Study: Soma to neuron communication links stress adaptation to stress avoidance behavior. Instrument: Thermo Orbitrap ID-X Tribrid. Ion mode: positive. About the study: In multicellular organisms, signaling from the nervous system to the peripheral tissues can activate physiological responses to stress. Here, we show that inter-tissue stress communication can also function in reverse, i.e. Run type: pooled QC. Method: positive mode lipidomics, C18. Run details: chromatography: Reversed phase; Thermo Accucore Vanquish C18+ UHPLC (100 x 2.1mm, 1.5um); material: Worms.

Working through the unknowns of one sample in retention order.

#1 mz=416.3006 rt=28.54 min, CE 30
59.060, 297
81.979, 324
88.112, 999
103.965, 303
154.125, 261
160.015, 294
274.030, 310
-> Tentative composition C22H42NO6+. A better scan would help confirm this. Some main peaks are unassigned, so the spectrum may be mixed. The spectrum may be mixed.

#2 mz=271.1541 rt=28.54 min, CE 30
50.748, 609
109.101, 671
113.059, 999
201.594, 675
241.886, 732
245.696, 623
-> Losses from the precursor: C6H10O5 to 109.101. Tentative composition C14H23O5+. A better scan would help confirm this. Some main peaks are unassigned, so the spectrum may be mixed. The spectrum may be mixed.

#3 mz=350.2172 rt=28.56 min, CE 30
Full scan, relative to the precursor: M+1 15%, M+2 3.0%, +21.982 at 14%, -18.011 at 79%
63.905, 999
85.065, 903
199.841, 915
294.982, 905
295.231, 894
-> Composition C16H32NO7+; not identified further. A better scan would help confirm this. Some main peaks are unassigned, so the spectrum may be mixed.

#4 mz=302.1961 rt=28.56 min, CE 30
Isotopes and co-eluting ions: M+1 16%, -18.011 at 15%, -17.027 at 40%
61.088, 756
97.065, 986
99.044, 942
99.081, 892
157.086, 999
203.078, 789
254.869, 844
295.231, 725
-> Fragments: 157.086 C8H13O3+, 99.081 C6H11O+, 99.044 C5H7O2+, 97.065 C6H9O+. Tentative composition C15H28NO5+. Confidence 0.86.

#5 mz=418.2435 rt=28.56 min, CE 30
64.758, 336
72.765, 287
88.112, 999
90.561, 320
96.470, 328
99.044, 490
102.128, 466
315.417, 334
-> Tentative composition C20H36NO8+. A better scan would help confirm this. Confidence 0.76. The spectrum may be mixed.

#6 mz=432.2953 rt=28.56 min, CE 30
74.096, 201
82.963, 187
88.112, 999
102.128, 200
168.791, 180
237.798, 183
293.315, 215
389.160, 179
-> Tentative composition C22H42NO7+. A better scan would help confirm this. Confidence 0.78. The spectrum may be mixed.

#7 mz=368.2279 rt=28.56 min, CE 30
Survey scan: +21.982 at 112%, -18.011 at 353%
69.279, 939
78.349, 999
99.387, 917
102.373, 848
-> Tentative composition C16H34NO8+. Another ion of the same compound would help confirm this. Some main peaks are unassigned, so the spectrum may be mixed.

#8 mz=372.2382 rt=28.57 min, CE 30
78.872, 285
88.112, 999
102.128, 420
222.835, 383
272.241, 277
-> Tentative composition C19H34NO6+. A better scan would help confirm this. Confidence 0.70. The spectrum may be mixed.

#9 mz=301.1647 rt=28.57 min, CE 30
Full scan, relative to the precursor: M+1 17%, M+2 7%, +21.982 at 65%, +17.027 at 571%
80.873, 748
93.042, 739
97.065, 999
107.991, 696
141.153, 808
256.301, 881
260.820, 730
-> Tentative composition C15H25O6+. Another ion of the same compound would help confirm this. Some main peaks are unassigned, so the spectrum may be mixed.

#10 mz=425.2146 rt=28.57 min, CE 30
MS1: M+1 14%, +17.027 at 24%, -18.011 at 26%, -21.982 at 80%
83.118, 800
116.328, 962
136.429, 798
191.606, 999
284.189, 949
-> Tentative composition C20H34NaO8+. Another ion of the same compound would help confirm this. Some main peaks are unassigned, so the spectrum may be mixed.

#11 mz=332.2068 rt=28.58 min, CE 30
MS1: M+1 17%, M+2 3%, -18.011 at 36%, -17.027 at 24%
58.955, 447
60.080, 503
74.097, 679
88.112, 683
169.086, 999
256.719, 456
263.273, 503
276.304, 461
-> Tentative composition C16H30NO6+. A better scan would help confirm this. Confidence 0.88.

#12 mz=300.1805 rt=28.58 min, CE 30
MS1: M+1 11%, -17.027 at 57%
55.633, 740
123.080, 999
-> Tentative composition C15H26NO5+. A better scan would help confirm this. Confidence 0.87.

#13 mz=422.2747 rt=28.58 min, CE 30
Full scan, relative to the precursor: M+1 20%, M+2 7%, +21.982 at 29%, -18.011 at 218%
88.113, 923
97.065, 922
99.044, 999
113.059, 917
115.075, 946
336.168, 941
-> Fragments: 115.075 C6H11O2+, 113.059 C6H9O2+, 99.044 C5H7O2+, 97.065 C6H9O+, 88.113 C5H14N+. Tentative composition C20H40NO8+. Confidence 0.65.

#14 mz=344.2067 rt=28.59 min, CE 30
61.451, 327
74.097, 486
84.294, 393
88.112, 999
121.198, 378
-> Tentative composition C17H30NO6+. A better scan would help confirm this. Confidence 0.88. The spectrum may be mixed.

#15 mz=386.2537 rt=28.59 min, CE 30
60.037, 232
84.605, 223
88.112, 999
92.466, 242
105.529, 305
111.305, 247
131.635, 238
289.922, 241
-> Composition C20H36NO6+; not identified further. A better scan would help confirm this. Some main peaks are unassigned, so the spectrum may be mixed. The spectrum may be mixed.

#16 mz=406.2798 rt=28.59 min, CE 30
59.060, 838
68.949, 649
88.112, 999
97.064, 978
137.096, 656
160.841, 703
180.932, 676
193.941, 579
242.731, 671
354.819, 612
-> Tentative composition C20H40NO7+. A better scan would help confirm this. Some main peaks are unassigned, so the spectrum may be mixed. The spectrum may be mixed.

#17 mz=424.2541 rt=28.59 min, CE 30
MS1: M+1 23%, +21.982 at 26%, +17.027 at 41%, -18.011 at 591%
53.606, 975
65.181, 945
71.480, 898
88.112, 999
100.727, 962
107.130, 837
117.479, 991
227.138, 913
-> Tentative composition C19H38NO9+. Another ion of the same compound would help confirm this. Some main peaks are unassigned, so the spectrum may be mixed.

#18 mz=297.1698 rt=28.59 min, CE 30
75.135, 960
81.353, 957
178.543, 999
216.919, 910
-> Tentative composition C16H25O5+. Another ion of the same compound would help confirm this. Some main peaks are unassigned, so the spectrum may be mixed. The spectrum may be mixed.

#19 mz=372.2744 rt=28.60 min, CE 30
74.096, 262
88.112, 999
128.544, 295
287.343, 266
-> Fragment formulas: 88.112 C5H14N+, 74.096 C4H12N+. Tentative composition C20H38NO5+. Confidence 0.85. The spectrum may be mixed.
Chance of each structure for C20H34O5 [M+NH4]+: 11% PGD1, CCCCCC(O)C=CC1C(=O)CC(O)C1CCCCCCC(=O)O | 89% none of these

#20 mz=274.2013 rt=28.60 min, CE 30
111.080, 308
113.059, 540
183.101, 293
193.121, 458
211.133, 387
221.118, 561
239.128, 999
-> Main product ions: 211.133 C12H19O3+, 193.121 C12H17O2+, 113.059 C6H9O2+, 111.080 C7H11O+. Tentative composition C14H28NO4+. The spectrum may be mixed.

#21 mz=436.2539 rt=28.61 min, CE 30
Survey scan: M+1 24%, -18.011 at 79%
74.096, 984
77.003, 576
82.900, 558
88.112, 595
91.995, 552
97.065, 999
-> Tentative composition C20H38NO9+. Another ion of the same compound would help confirm this. Confidence 0.63.

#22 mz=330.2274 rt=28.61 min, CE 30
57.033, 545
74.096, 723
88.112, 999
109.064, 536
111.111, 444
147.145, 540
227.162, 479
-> Peaks explained: 109.064 C7H9O+, 88.112 C5H14N+, 74.096 C4H12N+, 57.033 C3H5O+. Tentative composition C17H32NO5+. Confidence 0.88. The spectrum may be mixed.

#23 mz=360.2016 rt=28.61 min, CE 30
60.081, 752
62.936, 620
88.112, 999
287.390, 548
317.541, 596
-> Tentative composition C17H30NO7+. A better scan would help confirm this. Some main peaks are unassigned, so the spectrum may be mixed. The spectrum may be mixed.

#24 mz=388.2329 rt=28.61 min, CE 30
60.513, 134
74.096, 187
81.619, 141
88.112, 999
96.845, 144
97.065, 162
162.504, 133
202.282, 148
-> Fragment formulas: 97.065 C6H9O+, 88.112 C5H14N+, 74.096 C4H12N+. Tentative composition C19H34NO7+. Confidence 0.85. The spectrum may be mixed.

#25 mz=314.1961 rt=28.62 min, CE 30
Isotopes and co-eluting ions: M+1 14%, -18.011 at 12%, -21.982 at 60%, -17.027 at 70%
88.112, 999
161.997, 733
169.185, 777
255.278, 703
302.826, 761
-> Tentative composition C16H28NO5+. Another ion of the same compound would help confirm this. Some main peaks are unassigned, so the spectrum may be mixed.
